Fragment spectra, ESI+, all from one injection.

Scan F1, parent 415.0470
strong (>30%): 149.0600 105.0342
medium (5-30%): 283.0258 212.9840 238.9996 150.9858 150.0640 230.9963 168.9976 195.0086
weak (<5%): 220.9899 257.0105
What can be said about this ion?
No confident match or formula. Elutes at 12.5 min.

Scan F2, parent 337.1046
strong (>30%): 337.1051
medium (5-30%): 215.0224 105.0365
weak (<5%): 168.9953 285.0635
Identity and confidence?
Ion formula probably C18H18NaO5+. This scan alone may not settle the call. Elutes at 12.5 min.

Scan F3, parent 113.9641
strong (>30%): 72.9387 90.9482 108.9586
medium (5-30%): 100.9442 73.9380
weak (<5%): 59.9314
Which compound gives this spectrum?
Reads as inorganic or metal-containing ion. Elutes at 12.4 min.

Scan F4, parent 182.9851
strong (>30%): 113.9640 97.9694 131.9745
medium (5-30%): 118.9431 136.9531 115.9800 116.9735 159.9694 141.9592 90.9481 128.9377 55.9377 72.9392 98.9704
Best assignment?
Reads as inorganic or metal-containing ion. Elutes at 12.4 min.

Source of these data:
Sample origin: Homo sapiens
Acquired on: maXis
Study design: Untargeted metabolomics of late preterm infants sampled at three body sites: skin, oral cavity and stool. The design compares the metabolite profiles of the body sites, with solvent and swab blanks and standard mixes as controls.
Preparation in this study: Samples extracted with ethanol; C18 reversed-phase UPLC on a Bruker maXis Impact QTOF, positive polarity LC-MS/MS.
Material: feces
Clinical group: healthy late preterm infant
Method: C18 RP-UPLC maXis Impact positive mode
Tags: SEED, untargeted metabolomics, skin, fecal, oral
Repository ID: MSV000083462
